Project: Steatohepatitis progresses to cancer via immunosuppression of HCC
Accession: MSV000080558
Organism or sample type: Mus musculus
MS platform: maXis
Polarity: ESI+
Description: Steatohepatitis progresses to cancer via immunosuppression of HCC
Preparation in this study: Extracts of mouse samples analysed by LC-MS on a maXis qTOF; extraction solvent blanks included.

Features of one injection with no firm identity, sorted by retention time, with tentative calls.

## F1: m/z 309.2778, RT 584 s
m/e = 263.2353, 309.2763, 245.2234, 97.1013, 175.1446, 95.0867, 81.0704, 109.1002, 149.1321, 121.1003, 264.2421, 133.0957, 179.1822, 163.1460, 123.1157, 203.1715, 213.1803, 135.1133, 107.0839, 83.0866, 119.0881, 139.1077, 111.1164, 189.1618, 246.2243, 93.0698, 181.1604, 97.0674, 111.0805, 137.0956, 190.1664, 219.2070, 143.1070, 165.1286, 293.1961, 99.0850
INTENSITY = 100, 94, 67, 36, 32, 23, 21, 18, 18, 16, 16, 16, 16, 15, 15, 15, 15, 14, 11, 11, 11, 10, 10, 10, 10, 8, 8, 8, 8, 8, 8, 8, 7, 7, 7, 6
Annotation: Main product ions: 263.2353 C18H31O+, 245.2234 C18H29+, 149.1321 C11H17+, 109.1002 C8H13+, 97.1013 C7H13+, 81.0704 C6H9+. Probably FA 18:2 ethyl ester, C20H36O2, as [M+H]+.

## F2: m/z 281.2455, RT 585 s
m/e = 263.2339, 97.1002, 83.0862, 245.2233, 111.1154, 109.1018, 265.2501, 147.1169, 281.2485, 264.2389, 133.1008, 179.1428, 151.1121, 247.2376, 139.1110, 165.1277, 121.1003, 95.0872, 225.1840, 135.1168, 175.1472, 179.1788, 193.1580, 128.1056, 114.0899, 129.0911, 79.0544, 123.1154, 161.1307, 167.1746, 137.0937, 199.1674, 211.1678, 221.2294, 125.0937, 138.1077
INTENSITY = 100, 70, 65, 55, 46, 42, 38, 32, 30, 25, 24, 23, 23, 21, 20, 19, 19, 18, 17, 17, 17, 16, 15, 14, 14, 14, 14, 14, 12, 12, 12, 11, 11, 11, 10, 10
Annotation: Peaks explained: 263.2339 C18H31O+, 97.1002 C7H13+. Ion C18H33O2+, likely [M+H]+ of C18H32O2; structure open. Class: Fatty Acyls.

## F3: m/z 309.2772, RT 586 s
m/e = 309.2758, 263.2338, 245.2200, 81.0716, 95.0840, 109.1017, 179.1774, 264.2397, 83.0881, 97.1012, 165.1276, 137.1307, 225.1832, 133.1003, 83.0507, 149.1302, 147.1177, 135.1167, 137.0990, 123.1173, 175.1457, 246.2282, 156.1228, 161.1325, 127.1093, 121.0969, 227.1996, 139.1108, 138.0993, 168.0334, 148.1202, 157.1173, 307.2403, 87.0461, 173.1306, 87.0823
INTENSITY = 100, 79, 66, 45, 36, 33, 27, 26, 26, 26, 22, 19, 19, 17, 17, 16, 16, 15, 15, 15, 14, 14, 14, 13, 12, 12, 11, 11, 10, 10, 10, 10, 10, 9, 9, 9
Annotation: Fragment formulas: 263.2338 C18H31O+, 179.1774 C13H23+, 165.1276 C11H17O+, 109.1017 C8H13+, 97.1012 C7H13+, 95.0840 C7H11+. Ion C20H37O2+, likely [M+H]+ of C20H36O2; structure open.

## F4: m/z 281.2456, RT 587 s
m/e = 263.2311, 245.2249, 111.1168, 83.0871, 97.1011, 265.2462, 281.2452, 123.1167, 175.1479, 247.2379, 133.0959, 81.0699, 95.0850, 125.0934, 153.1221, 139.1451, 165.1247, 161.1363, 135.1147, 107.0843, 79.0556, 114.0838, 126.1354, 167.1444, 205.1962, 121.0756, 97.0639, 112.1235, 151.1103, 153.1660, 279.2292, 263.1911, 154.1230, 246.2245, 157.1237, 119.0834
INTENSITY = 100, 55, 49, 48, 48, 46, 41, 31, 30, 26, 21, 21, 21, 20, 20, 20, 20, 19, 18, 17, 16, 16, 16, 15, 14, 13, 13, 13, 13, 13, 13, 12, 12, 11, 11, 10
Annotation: Fragments: 245.2249 C18H29+, 123.1167 C9H15+, 111.1168 C8H15+, 97.1011 C7H13+. The ion is C18H33O2+.

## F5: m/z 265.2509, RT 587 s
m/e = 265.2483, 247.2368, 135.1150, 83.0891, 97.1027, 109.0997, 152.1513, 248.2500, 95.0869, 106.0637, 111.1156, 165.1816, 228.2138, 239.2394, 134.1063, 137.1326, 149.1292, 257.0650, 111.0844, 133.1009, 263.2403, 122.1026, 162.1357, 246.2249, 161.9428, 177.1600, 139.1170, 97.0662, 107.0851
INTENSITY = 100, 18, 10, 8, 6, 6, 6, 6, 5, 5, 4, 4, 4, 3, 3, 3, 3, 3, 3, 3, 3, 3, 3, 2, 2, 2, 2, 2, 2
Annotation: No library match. Formula: undetermined. Low-mass fragments fit 137.1326 C10H17+, 111.1156 C8H15+, 107.0851 C8H11+.

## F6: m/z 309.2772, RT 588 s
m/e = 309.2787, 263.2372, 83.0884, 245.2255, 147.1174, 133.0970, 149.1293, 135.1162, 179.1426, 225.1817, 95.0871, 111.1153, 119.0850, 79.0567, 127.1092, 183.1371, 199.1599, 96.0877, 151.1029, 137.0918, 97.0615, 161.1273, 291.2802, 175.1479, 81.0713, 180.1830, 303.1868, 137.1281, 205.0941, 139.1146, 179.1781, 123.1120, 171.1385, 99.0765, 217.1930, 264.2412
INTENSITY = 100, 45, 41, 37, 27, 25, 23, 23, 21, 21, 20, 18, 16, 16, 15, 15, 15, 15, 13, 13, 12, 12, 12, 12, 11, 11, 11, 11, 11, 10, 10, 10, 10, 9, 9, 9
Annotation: Fragment formulas: 263.2372 C18H31O+, 245.2255 C18H29+, 147.1174 C11H15+. The ion is C20H37O2+.

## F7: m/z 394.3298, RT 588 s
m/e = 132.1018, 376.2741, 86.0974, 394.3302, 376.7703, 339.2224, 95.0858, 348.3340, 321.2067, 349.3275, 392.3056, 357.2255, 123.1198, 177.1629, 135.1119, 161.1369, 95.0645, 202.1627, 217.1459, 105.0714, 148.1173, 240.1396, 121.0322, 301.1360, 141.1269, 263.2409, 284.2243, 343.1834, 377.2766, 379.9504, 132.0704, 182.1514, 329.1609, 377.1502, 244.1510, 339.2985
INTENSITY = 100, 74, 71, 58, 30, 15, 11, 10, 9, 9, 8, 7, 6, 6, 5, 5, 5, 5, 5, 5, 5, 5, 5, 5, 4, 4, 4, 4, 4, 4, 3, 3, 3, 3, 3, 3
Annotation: Fragment formulas: 177.1629 C13H21+, 132.1018 C6H14NO2+, 95.0858 C7H11+, 86.0974 C5H12N+. Ion C24H44NO3+, likely [M+H]+ of C24H43NO3; structure open. Class: Carboxylic acids and derivatives.

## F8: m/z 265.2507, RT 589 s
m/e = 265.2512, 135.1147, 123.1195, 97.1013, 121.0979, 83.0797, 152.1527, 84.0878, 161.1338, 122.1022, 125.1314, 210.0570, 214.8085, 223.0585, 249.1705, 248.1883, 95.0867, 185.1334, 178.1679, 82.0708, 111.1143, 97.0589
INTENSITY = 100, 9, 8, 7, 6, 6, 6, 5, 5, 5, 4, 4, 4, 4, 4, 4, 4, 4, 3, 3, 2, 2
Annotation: Assigned ions: 125.1314 C9H17+, 97.1013 C7H13+. Ion formula probably C18H33O+. Possibly formed in the source.

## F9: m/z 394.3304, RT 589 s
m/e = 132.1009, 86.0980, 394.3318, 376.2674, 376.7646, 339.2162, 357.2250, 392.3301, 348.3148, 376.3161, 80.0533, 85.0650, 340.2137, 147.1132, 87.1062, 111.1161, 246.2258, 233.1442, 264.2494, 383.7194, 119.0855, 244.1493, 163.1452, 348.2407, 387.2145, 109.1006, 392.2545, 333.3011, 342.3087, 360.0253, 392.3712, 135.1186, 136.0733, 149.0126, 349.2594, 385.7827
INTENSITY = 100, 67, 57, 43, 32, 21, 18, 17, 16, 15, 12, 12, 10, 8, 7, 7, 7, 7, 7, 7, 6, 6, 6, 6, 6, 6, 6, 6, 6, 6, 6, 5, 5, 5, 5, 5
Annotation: Ion C24H44NO3+, likely [M+H]+ of C24H43NO3; structure open. Much of the strong signal is not assigned to this ion.

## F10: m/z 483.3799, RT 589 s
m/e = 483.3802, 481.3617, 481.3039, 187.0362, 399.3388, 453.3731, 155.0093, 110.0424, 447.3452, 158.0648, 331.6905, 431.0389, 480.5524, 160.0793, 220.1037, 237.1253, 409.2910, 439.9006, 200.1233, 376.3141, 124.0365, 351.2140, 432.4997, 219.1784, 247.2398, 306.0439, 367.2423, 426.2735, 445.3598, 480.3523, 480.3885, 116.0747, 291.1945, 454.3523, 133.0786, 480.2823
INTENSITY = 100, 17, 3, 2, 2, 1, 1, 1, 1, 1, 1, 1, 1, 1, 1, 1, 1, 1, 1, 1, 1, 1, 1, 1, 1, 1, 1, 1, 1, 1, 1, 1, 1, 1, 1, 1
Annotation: Ion formula probably C30H52NaO3+. This scan alone may not settle the call.

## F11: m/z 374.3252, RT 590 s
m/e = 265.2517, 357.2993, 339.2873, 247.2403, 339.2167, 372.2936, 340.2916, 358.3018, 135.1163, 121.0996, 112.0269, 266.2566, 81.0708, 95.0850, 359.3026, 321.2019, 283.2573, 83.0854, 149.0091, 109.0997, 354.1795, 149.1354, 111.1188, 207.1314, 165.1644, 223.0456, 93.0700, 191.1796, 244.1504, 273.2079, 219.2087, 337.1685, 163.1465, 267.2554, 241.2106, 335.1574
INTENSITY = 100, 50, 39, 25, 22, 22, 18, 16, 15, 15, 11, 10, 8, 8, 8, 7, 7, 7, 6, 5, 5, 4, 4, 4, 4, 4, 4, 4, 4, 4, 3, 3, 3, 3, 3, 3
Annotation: Main product ions: 357.2993 C21H41O4+, 339.2873 C21H39O3+, 265.2517 C18H33O+. Probably MG 18:1, C21H40O4, as [M+NH4]+.

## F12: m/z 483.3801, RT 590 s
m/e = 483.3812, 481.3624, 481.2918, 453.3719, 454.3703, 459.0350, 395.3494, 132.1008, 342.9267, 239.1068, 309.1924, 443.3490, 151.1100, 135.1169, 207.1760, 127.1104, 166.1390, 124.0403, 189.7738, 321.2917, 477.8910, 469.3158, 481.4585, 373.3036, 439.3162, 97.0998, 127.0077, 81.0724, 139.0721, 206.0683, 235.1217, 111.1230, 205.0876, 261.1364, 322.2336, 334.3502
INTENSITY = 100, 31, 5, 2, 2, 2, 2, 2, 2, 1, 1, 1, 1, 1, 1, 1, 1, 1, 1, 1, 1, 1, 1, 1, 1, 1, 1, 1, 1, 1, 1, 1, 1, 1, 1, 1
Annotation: Ion formula probably C30H52NaO3+. This scan alone may not settle the call.

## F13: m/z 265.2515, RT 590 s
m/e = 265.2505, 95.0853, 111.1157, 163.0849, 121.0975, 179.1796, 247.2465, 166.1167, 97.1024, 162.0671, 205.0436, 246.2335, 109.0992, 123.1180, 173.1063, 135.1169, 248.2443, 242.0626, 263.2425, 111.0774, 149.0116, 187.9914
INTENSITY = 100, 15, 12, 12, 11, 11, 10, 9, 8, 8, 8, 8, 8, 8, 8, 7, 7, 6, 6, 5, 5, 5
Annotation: Assigned ions: 111.1157 C8H15+, 95.0853 C7H11+. The ion is C18H33O+. Possibly formed in the source.

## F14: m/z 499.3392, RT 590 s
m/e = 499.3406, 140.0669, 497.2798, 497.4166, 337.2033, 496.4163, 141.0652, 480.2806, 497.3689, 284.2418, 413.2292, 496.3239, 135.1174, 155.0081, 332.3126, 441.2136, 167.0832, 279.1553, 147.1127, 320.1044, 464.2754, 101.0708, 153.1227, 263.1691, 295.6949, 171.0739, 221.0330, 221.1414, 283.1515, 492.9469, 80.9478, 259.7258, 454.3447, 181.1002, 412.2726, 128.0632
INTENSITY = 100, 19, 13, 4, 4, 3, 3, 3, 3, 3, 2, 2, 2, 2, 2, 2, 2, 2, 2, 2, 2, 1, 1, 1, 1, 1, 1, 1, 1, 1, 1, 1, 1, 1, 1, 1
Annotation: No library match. Formula: undetermined. Low-mass fragments fit 135.1174 C10H15+, 101.0708 C4H9N2O+.

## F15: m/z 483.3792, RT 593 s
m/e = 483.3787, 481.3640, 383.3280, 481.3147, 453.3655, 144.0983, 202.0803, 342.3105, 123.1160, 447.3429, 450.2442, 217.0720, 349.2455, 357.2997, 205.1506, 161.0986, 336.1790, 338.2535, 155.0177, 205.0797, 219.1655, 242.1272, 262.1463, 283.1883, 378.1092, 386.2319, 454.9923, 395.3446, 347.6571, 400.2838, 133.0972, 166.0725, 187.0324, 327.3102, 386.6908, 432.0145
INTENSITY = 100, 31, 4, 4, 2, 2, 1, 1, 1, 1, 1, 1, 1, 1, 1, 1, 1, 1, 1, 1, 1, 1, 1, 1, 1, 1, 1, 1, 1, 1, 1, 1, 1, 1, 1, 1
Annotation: Ion formula probably C30H52NaO3+. This scan alone may not settle the call.

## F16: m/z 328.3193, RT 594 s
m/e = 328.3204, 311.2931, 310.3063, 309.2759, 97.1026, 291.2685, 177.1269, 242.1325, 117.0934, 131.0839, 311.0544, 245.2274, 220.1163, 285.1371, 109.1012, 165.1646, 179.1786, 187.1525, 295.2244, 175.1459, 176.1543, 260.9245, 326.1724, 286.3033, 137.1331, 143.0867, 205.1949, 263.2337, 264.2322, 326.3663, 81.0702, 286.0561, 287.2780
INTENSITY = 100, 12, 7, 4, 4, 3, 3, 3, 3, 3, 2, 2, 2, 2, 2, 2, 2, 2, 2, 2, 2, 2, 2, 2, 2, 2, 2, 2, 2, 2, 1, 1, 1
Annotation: Fragments: 311.2931 C20H39O2+, 310.3063 C20H40NO+, 179.1786 C13H23+, 175.1459 C13H19+, 137.1331 C10H17+, 109.1012 C8H13+. [M+H]+ of C20H41NO2; a weak lead is NAE 18:0, CCCCCCCCCCCCCCCCCC(=O)NCCO or something close to it.
